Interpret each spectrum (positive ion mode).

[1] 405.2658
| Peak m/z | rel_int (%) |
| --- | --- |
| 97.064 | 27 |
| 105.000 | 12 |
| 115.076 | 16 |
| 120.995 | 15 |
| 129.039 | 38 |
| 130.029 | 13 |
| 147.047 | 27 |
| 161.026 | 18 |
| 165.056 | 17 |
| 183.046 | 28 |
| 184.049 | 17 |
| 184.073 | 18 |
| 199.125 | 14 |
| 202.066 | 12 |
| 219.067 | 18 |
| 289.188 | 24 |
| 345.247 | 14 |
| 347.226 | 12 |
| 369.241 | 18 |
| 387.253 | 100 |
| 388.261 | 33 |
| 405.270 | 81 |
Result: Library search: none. No formula scored well. Mass differences fit H2O to 387.253. By mass alone: 115.076 C6H11O2+. RT = 6.4 min

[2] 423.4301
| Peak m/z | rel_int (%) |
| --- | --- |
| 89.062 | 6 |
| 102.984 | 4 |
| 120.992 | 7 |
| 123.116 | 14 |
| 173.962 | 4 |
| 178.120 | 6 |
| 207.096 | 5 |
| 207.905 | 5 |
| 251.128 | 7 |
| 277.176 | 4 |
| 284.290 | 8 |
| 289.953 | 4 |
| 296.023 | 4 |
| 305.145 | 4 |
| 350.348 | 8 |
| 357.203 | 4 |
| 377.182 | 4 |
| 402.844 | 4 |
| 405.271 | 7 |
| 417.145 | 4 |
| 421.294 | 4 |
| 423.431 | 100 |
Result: Ion formula probably C27H55N2O+. A better scan would help confirm this. RT = 6.4 min

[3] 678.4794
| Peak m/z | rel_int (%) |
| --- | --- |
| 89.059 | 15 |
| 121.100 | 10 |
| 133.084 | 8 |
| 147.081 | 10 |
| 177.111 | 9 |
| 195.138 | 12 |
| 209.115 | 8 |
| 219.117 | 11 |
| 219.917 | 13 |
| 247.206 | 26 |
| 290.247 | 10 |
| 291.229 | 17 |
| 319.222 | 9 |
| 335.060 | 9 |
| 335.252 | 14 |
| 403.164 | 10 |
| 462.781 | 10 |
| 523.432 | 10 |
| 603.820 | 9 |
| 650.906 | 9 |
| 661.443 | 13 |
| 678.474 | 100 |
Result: Ion formula probably C35H68NO11+. RT = 6.4 min

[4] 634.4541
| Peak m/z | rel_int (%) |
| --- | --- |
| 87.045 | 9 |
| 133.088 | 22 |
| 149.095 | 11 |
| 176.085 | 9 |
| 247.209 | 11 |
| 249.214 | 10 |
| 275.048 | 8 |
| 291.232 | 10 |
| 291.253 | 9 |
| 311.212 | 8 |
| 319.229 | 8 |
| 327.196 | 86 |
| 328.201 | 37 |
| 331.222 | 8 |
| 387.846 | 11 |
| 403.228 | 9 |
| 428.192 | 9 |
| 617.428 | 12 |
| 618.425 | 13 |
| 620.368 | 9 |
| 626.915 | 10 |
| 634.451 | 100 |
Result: Ion formula probably C33H64NO10+. RT = 6.4 min.
Annotated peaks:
87.045 = C4H7O2+
291.232 = C19H31O2+
291.253 = C16H35O4+
327.196 = C21H27O3+
617.428 = C33H61O10+
618.425 = C32H60NO10+
634.451 = precursor

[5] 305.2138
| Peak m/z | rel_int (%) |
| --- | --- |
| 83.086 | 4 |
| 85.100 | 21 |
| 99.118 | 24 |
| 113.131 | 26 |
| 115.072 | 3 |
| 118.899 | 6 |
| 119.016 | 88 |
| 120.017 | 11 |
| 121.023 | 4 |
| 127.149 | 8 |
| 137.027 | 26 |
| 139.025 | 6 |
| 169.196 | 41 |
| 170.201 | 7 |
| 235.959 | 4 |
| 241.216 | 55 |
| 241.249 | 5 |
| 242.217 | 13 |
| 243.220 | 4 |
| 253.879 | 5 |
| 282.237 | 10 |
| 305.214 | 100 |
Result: Ion C16H33O3S+, likely [M+H]+ of C16H32O3S; structure open. A better scan would help confirm this. RT = 6.4 min.
Annotated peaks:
83.086 = C6H11+
85.100 = C6H13+
119.016 = C4H7O2S+
137.027 = C4H9O3S+
169.196 = C12H25+
241.216 = C15H29O2+
305.214 = precursor

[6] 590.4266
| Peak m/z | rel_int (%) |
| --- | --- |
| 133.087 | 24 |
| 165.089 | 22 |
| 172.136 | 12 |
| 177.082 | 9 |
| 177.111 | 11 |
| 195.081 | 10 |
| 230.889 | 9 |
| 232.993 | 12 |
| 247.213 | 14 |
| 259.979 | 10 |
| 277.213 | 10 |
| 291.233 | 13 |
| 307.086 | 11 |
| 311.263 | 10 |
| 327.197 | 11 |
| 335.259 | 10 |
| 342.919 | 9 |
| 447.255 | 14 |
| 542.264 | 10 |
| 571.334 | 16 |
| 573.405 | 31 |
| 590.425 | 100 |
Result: Ion formula probably C31H60NO9+. A better scan would help confirm this. RT = 6.4 min

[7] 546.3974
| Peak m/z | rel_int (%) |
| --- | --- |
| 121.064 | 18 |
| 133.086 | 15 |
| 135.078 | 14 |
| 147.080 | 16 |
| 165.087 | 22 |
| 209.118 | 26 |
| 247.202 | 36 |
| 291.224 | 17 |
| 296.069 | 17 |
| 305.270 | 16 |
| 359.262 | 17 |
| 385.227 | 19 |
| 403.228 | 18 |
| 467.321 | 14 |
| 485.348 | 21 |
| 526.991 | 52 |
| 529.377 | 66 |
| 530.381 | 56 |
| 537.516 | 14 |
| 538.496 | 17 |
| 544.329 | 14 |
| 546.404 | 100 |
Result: Ion formula probably C29H56NO8+. A better scan would help confirm this. RT = 6.4 min

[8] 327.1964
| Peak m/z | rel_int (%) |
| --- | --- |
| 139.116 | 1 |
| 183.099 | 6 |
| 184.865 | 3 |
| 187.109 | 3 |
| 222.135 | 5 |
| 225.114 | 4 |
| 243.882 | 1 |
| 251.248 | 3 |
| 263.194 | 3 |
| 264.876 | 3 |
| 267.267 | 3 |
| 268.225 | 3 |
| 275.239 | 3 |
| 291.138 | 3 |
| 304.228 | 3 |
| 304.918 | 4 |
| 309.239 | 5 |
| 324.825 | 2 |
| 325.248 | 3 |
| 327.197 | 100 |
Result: Ion formula probably C21H27O3+. A better scan would help confirm this. RT = 6.4 min

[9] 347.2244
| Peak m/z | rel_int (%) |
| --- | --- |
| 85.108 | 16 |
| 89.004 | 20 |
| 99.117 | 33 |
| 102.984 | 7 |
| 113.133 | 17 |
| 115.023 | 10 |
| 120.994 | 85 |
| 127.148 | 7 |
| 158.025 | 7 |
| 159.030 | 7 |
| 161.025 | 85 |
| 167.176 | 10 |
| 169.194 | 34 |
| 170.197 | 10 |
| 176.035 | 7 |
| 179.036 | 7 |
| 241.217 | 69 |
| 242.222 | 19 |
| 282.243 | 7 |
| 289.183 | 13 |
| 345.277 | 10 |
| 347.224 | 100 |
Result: Ion formula probably C18H35O4S+. A better scan would help confirm this. RT = 6.5 min

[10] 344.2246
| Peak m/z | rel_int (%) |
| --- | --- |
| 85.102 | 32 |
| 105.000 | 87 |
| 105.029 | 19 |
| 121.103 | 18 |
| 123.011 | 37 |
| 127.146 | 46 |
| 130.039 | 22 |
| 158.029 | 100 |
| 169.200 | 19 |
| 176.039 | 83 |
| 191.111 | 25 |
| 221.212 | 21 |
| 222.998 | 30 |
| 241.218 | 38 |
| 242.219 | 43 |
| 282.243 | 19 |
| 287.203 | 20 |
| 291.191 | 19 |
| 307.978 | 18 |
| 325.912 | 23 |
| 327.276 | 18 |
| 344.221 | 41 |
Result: Ion formula probably C18H34NO3S+. A better scan would help confirm this. Some main peaks are unassigned, so the spectrum may be mixed. RT = 6.5 min

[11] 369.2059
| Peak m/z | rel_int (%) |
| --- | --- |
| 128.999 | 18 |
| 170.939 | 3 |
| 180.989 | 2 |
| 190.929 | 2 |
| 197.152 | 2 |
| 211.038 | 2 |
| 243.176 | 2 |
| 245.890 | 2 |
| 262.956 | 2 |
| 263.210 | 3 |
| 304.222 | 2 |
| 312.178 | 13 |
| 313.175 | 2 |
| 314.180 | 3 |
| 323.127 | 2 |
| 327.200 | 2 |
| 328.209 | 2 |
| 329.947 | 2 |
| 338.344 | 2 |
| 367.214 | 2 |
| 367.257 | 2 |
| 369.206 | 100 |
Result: Ion formula probably C18H34NaO4S+. This ion alone may not settle the call. RT = 6.5 min

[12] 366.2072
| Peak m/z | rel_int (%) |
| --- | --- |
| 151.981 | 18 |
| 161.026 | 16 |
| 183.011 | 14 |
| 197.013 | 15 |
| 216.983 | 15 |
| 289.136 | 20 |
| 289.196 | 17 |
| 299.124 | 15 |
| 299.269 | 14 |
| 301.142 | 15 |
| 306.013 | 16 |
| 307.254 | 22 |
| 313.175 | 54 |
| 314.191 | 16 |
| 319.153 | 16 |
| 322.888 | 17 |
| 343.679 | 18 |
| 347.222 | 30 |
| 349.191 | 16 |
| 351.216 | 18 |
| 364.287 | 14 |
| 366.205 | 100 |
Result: Ion formula probably C18H33NNaO3S+. This ion alone may not settle the call. Some main peaks are unassigned, so the spectrum may be mixed. RT = 6.5 min

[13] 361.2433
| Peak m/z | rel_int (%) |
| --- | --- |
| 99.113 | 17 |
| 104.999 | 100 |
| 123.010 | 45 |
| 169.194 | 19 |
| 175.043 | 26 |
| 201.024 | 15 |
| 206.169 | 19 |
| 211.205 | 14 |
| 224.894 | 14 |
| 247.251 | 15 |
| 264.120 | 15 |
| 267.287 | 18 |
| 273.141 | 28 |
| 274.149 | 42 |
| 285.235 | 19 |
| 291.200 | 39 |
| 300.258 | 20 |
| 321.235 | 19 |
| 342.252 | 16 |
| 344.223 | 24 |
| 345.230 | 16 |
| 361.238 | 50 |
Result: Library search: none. No formula scored well. By mass alone: 169.194 C12H25+. RT = 6.5 min

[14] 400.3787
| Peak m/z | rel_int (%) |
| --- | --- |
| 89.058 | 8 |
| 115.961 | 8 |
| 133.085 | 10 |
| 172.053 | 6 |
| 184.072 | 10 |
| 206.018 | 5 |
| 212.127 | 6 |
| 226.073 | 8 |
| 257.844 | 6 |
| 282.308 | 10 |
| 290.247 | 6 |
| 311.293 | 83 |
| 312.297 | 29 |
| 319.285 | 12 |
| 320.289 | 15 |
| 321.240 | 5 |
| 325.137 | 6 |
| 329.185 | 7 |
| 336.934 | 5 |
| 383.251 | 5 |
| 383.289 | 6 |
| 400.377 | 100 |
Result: Ion formula probably C24H50NO3+. RT = 6.5 min

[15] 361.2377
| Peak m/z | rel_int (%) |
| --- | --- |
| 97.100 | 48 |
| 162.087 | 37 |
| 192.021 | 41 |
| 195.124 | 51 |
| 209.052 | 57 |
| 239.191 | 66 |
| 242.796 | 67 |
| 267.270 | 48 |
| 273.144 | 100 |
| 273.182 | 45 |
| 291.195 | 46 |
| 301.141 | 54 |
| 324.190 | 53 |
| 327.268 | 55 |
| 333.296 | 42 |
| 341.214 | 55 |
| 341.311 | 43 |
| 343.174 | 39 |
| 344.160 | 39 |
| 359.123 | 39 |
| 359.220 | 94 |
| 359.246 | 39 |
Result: Ion formula probably C22H33O4+. RT = 6.5 min

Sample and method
Organism: Homo sapiens
Acquired on: maXis
Preparation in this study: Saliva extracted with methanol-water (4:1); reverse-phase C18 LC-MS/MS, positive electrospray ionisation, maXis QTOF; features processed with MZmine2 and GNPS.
This injection: dentition stage: Mixed; method: C18 reverse phase, ESI positive, maXis; extract: methanol-water (4:1); clinical group: severe dental caries; material: saliva
Title: Children Saliva
